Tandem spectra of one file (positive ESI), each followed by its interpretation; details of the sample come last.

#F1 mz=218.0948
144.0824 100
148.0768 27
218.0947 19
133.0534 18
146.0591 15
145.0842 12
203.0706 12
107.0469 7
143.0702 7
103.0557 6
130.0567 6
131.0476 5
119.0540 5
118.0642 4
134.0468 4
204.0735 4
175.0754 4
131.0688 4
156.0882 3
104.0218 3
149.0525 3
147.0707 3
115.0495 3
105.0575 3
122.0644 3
Tentative composition C11H12N3O2+. A better scan would help confirm this. RT 2.4 min.

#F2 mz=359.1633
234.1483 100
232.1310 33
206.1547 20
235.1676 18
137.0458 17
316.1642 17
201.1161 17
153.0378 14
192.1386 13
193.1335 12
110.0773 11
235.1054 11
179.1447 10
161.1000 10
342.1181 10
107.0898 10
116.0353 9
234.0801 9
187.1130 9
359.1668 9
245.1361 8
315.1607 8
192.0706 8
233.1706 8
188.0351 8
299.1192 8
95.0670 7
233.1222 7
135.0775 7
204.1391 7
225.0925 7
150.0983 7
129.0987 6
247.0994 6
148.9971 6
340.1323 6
Tentative composition C16H27N2O5S+. A better scan would help confirm this. Confidence 0.73. RT 2.9 min.
Peaks: 116.0353: C4H6NO3+ | 135.0775: C4H11N2O3+ | 137.0458: C4H9O5+ | 153.0378: C8H9OS+ | 161.1000: C8H17OS+ | 179.1447: C12H19O+ | 188.0351: C10H6NO3+ | 192.1386: C12H18NO+ | 193.1335: C11H17N2O+ | 232.1310: C14H18NO2+ | 234.0801: C9H16NO4S+ | 234.1483: C14H20NO2+ | 235.1054: C12H15N2O3+ | 235.1676: C15H23O2+ | 245.1361: C12H21O5+ | 247.0994: C11H19O4S+ | 359.1668: C16H27N2O5S+ (precursor)

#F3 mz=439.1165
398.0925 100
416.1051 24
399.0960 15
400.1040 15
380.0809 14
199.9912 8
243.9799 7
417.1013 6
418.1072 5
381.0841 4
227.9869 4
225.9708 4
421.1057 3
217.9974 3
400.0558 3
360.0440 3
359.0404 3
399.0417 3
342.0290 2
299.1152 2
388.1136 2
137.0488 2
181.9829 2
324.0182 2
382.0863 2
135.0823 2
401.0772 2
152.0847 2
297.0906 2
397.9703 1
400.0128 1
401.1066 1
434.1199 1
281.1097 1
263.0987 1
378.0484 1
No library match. Candidate ion formulas, none certain: C19H23N2O8S+, score 0.22. RT 3.0 min.

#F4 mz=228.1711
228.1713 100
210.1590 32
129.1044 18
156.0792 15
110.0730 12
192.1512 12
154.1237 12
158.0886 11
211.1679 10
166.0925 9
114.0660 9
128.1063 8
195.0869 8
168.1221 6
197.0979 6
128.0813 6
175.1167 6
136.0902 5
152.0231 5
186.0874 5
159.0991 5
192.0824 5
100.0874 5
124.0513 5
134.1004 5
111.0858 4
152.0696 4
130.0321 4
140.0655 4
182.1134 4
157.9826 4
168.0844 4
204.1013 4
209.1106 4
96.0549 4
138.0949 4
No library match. No formula scored well. Precursor loses H2O to 210.1590, 2 H2O to 192.1512. RT 3.3 min.

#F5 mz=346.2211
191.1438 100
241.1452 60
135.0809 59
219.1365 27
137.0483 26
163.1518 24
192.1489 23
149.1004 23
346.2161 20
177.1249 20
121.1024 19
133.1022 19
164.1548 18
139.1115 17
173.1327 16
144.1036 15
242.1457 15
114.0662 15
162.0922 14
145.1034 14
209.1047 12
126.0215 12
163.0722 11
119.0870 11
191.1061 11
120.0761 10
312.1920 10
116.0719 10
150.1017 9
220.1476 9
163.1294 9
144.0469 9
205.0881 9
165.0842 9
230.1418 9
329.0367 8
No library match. No formula scored well. Small ions: 121.1024 C9H13+, 116.0719 C5H10NO2+. RT 3.8 min.

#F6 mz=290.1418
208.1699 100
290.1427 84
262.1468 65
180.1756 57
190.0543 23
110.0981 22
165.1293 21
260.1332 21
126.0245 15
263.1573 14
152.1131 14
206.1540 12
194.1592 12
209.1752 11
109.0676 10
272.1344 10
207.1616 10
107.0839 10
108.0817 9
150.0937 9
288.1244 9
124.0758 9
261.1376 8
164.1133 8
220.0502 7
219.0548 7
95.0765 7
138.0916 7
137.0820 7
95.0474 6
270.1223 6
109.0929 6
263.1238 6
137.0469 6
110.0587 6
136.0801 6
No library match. Candidate ion formulas, none certain: C13H24NO4S+, score 0.63. If right, neutral C13H23NO4S, [M+H]+. Under C13H24NO4S+: fragments: 262.1468 C12H24NO3S+, 260.1332 C12H22NO3S+, 208.1699 C13H22NO+, 206.1540 C13H20NO+, 190.0543 C7H12NO3S+, 180.1756 C12H22N+, 150.0937 C6H16NOS+, 138.0916 C8H12NO+, 137.0820 C5H13O4+, 136.0801 C5H14NOS+, 124.0758 C7H10NO+, 110.0587 C6H8NO+, 108.0817 C7H10N+, 107.0839 C8H11+, 95.0474 C6H7O+. Precursor loses CO to 262.1468, CH2O to 260.1332. RT 3.8 min.

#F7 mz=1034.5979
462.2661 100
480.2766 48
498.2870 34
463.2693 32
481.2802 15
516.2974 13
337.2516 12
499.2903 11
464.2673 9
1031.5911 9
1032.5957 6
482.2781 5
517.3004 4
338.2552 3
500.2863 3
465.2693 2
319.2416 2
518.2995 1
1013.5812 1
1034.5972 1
C46H92N5O16S2+; most likely C23H44N2O8S as [2M+NH4]+. No structure assigned. This ion alone may not settle the call. Confidence 0.77. RT 3.9 min.

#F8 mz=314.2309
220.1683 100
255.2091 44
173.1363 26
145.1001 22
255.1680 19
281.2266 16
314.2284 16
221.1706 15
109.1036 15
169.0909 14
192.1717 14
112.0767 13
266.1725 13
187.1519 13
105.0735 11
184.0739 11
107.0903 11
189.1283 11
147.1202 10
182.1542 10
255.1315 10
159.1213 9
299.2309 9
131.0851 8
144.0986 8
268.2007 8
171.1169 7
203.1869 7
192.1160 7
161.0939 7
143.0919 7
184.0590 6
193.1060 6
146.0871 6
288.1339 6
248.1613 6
Tentative composition C17H32NO4+. A better scan would help confirm this. Some main peaks are unassigned, so the spectrum may be mixed. RT 4.3 min.

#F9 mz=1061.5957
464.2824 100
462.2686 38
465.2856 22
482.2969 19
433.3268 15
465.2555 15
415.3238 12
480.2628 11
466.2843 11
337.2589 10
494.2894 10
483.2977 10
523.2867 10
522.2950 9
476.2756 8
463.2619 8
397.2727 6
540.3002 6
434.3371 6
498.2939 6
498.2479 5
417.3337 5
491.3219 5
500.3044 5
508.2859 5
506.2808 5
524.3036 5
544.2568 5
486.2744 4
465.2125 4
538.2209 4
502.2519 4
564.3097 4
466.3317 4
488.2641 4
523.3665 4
Tentative composition C54H93O16S2+. This ion alone may not settle the call. Confidence 0.81. RT 4.5 min.
Peaks: 417.3337: C27H45O3+ | 433.3268: C27H45O4+

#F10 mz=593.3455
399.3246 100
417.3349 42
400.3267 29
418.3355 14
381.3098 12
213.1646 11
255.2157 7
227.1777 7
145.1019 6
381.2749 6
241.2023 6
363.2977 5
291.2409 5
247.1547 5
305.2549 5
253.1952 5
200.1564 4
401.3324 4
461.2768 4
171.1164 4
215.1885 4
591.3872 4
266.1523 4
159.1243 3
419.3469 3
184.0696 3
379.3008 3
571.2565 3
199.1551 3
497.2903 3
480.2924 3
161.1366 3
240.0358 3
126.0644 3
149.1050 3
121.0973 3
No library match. No formula scored well. RT 4.8 min.

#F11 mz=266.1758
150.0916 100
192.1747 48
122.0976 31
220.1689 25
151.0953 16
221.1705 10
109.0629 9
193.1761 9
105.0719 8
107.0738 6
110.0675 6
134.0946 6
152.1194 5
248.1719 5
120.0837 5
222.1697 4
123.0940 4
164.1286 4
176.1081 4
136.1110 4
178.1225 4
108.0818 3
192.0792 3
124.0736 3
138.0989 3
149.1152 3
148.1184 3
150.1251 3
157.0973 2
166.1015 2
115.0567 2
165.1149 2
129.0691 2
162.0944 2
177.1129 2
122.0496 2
C15H24NO3+; most likely C15H23NO3 as [M+H]+. No structure assigned. Confidence 0.87. RT 4.8 min.
Peaks: 109.0629: C7H9O+ | 122.0976: C8H12N+ | 134.0946: C9H12N+ | 150.0916: C9H12NO+ | 164.1286: C7H18NO3+ | 176.1081: C11H14NO+ (loss of C4H10O2) | 192.1747: C13H22N+ (loss of C2H2O3) | 220.1689: C14H22NO+ (loss of CH2O2)

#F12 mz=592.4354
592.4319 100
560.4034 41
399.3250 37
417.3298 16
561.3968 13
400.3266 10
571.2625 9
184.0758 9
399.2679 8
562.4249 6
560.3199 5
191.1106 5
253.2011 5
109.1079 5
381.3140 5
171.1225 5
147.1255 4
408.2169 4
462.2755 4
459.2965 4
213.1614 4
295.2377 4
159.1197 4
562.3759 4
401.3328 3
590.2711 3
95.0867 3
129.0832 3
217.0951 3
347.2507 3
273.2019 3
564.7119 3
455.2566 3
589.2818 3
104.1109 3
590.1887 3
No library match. No formula scored well. Precursor loses CH2O to 562.4249, CH5N to 561.3968. Small ions: 147.1255 C5H15N4O+, 95.0867 C7H11+. RT 4.9 min.

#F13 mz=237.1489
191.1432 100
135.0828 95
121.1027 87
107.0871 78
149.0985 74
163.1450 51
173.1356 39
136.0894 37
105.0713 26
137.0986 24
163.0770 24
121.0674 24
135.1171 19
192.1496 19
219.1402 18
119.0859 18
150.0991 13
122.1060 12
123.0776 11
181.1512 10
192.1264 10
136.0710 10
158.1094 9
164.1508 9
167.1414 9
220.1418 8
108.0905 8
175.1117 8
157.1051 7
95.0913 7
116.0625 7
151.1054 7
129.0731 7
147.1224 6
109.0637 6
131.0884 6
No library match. No formula scored well. Precursor loses CH2O2 to 191.1432. Small ions: 135.1171 C10H15+, 121.1027 C9H13+, 119.0859 C9H11+, 107.0871 C8H11+. RT 5.1 min.

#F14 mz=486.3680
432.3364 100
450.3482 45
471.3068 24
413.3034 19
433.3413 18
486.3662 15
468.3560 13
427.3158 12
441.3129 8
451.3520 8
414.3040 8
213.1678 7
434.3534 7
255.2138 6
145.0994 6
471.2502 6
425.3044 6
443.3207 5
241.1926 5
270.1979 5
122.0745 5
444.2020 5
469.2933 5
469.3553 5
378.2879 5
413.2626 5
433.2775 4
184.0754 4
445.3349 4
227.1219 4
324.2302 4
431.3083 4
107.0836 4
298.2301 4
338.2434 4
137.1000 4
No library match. Candidate ion formulas, none certain: C29H48N3O3+, score 0.46. Precursor loses H2O to 468.3560, 2 H2O to 450.3482, 3 H2O to 432.3364. RT 5.2 min.

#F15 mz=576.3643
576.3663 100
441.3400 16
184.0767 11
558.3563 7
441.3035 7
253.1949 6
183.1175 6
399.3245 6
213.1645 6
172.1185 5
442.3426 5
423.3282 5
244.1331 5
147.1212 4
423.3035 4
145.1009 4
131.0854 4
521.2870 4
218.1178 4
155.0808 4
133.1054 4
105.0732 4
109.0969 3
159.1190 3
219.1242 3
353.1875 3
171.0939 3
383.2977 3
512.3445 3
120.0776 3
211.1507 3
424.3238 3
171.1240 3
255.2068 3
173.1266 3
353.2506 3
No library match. Candidate ion formulas, none certain: C31H50N3O7+, score 0.34. Precursor loses H2O to 558.3563, CH2O2 + H2O to 512.3445. RT 5.3 min.

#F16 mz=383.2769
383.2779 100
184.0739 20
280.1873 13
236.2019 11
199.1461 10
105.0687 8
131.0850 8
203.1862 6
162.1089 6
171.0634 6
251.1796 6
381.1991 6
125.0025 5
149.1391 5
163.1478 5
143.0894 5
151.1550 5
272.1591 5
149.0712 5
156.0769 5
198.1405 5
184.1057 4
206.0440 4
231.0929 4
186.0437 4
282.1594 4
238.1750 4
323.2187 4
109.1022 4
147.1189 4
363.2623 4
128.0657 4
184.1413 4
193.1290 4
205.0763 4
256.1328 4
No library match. No formula scored well. Small ions: 149.1391 C5H17N4O+, 109.1022 C8H13+. RT 5.3 min.

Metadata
Source given for the study: animalia
Instrument: maXis
Preparation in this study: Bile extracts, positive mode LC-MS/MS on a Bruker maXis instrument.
Method: positive mode LC-MS/MS, maXis
Material: bile
Data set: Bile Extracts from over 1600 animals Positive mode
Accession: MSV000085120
